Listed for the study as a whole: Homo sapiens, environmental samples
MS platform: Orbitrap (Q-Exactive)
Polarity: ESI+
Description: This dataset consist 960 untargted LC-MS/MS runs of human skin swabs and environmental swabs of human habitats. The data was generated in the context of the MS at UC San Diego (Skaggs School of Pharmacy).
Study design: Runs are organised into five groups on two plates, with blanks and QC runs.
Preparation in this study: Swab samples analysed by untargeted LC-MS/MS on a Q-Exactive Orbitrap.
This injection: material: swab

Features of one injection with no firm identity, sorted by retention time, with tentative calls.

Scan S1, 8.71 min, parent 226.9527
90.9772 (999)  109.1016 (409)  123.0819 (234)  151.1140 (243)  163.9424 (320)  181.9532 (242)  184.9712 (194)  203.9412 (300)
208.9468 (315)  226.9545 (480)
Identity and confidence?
Reads as inorganic or metal-containing ion. A better scan would help confirm this. (p = 0.78)

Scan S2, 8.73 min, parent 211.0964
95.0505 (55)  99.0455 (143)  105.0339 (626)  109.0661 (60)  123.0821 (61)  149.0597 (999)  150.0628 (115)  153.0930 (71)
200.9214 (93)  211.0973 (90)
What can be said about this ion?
[M+H]+ of C11H14O4; best candidate, uncertain: 2-(2-Hydroxyethoxy)ethyl benzoate, O=C(OCCOCCO)c1ccccc1. (p = 0.53).
Ranked candidates for C11H14O4 [M+H]+: 2-(2-Hydroxyethoxy)ethyl benzoate, O=C(OCCOCCO)c1ccccc1, p=53% | something else, p=47%
Annotated peaks: 105.0339 = C7H5O+ (C4H10O3 lost) | 149.0597 = C9H9O2+ (C2H6O2 lost) | 211.0973 = C11H15O4+ (precursor)

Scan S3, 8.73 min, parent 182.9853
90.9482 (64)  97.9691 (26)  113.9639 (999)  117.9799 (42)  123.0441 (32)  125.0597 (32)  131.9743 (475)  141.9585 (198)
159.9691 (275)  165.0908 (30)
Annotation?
Reads as inorganic or metal-containing ion. (p = 0.80)

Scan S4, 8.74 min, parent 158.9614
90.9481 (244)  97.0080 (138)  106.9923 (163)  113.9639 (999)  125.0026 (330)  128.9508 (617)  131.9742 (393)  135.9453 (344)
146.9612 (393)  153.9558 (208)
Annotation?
Reads as inorganic or metal-containing ion. (p = 0.80)

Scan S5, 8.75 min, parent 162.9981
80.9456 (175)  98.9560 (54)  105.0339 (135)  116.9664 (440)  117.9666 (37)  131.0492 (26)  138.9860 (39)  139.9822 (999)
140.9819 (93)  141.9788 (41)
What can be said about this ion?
Reads as inorganic or metal-containing ion. (p = 0.80)

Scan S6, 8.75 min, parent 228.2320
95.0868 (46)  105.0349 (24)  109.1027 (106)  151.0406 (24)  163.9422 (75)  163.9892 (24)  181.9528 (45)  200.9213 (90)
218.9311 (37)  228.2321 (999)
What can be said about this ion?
Reads as inorganic or metal-containing ion. A better scan would help confirm this. (p = 0.78)

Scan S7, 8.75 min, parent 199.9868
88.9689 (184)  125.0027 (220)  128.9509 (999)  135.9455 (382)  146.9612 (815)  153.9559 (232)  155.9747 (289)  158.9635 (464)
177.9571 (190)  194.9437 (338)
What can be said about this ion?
Reads as inorganic or metal-containing ion. (p = 0.80)

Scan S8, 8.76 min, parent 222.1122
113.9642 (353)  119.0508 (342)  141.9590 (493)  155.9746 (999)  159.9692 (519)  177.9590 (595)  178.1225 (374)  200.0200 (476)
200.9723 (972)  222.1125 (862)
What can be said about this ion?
Ion formula C12H16NO3+; adduct and structure open. A better scan would help confirm this. Some main peaks are unassigned, so the spectrum may be mixed.
